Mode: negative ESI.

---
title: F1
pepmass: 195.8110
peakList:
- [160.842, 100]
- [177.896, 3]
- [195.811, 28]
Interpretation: Reads as inorganic or metal-containing ion. A better scan would help confirm this. Confidence 0.78. Retention 466 s. Energy setting: 77.

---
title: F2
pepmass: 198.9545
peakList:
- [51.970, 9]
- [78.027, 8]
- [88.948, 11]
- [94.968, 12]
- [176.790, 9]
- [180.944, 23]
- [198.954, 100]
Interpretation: Reads as inorganic or metal-containing ion. Confidence 0.65. Retention 469 s. Energy setting: 77.

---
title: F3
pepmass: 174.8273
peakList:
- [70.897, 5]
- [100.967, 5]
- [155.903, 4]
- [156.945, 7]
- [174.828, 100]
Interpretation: Reads as inorganic or metal-containing ion. Confidence 0.65. Retention 467 s. Energy setting: 77.

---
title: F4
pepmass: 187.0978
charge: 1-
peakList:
- [94.868, 12]
- [97.067, 15, "C6H9O- (C3H6O3 lost)"]
- [125.097, 100, "C8H13O- (CH2O3 lost)"]
- [187.098, 53, "C9H15O4- precursor"]
Interpretation: C9H15O4-; most likely C9H16O4 as [M-H]-. No structure assigned. Confidence 0.87. Retention 471 s. Energy setting: 77.
Candidates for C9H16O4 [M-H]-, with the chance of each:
Azelaic acid, O=C(O)CCCCCCCC(=O)O 0.48
CC1(C)CC(O)C(O)C(C(=O)O)C1 (in silico) 0.03
not listed 0.49

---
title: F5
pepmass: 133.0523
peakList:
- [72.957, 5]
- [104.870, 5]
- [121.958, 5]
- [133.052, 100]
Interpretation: Tentative composition C6H5N4-. The spectrum may be mixed. Retention 470 s. Energy setting: 77.

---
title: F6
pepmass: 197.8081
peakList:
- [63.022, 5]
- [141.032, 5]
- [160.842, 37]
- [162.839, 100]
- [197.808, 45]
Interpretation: Reads as inorganic or metal-containing ion. A better scan would help confirm this. Confidence 0.78. Retention 469 s. Energy setting: 77.

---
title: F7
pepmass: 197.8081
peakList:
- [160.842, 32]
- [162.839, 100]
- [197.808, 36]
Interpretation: Reads as inorganic or metal-containing ion. A better scan would help confirm this. Confidence 0.78. Retention 465 s. Energy setting: 77.

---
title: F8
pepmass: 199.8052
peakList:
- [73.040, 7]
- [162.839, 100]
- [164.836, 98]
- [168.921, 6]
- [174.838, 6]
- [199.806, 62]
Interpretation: Reads as inorganic or metal-containing ion. Confidence 0.65. Retention 465 s. Energy setting: 77.

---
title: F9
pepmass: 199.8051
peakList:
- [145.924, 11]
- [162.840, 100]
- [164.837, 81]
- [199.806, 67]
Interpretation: Reads as inorganic or metal-containing ion. A better scan would help confirm this. Confidence 0.78. Retention 468 s. Energy setting: 77.

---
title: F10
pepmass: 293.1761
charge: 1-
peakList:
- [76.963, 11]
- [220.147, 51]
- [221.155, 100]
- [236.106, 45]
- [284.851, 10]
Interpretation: Candidate ion formulas, none certain: C17H25O4- 0.90. Retention 470 s. Energy setting: 77.

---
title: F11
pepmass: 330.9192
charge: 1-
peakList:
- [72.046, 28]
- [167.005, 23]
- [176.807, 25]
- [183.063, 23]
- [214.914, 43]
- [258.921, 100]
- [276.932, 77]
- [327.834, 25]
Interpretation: Reads as inorganic or metal-containing ion. Confidence 0.80. Retention 469 s. Energy setting: 77.

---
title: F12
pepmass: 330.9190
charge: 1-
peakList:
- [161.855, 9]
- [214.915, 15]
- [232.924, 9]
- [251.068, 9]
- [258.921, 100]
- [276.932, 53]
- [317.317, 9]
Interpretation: Reads as inorganic or metal-containing ion. Confidence 0.80. Retention 466 s. Energy setting: 77.

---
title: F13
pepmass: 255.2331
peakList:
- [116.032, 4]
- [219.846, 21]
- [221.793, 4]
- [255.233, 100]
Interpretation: The ion is C16H31O2-. Retention 466 s. Energy setting: 77.

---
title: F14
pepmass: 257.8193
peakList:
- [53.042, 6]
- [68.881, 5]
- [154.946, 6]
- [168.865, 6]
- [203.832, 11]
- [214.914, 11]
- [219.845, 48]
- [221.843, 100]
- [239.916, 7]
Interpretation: Reads as inorganic or metal-containing ion. Confidence 0.80. Retention 465 s. Energy setting: 77.

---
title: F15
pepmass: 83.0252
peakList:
- [41.015, 47]
- [41.036, 4]
- [50.921, 5]
- [68.002, 7, "C2N2O-•"]
- [83.025, 100, "C3H3N2O- precursor"]
Interpretation: C3H3N2O-; most likely C3H4N2O as [M-H]-. No structure assigned. Confidence 0.78. Retention 468 s. Energy setting: 77.
Candidates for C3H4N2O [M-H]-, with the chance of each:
1,3-Dihydroimidazol-2-one, O=c1[nH]cc[nH]1 0.28
Cyanoacetamide, N#CCC(N)=O 0.04
not listed 0.68

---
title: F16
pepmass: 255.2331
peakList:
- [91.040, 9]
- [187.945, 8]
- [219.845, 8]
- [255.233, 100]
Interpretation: The ion is C16H31O2-. Retention 470 s. Energy setting: 77.

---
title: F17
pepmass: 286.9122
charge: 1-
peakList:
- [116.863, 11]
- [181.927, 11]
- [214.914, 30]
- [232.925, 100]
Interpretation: Reads as inorganic or metal-containing ion. Confidence 0.65. Retention 467 s. Energy setting: 77.

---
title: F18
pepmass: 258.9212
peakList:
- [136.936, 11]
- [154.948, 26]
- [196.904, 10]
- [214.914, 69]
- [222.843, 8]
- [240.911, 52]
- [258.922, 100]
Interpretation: Reads as inorganic or metal-containing ion. Confidence 0.80. Retention 467 s. Energy setting: 77.

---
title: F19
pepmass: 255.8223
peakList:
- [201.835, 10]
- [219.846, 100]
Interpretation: Reads as inorganic or metal-containing ion. Confidence 0.80. Retention 467 s. Energy setting: 77.

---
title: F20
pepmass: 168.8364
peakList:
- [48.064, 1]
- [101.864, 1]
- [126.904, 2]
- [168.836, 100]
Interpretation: Reads as inorganic or metal-containing ion. A better scan would help confirm this. Confidence 0.78. Retention 464 s. Energy setting: 77.

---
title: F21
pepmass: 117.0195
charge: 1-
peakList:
- [73.030, 100, "C3H5O2- (CO2 lost)"]
- [99.009, 10, "C4H3O3- (H2O lost)"]
- [117.020, 39, "C4H5O4- precursor"]
Interpretation: [M-H]- of C4H6O4; best candidate, uncertain: Succinic acid, O=C(O)CCC(=O)O. Confidence 0.50. Retention 470 s. Energy setting: 77.
Candidates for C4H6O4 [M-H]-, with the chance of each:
Succinic acid, O=C(O)CCC(=O)O 0.50
not listed 0.50

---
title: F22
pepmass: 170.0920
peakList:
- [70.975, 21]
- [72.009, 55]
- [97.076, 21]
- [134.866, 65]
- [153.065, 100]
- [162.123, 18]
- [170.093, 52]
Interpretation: Mass differences fit NH3 to 153.065. Retention 466 s. Energy setting: 77.

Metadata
Organism: Escherichia coli
Acquired on: Thermo Orbitrap Exploris 240
Preparation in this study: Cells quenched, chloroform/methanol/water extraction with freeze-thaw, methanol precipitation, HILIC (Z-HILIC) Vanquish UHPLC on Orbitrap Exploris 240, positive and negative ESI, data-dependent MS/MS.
Dose: 4x MIC
Time: 2 h
Material: bacterial cell pellet
Strain: clinical isolate
Dataset: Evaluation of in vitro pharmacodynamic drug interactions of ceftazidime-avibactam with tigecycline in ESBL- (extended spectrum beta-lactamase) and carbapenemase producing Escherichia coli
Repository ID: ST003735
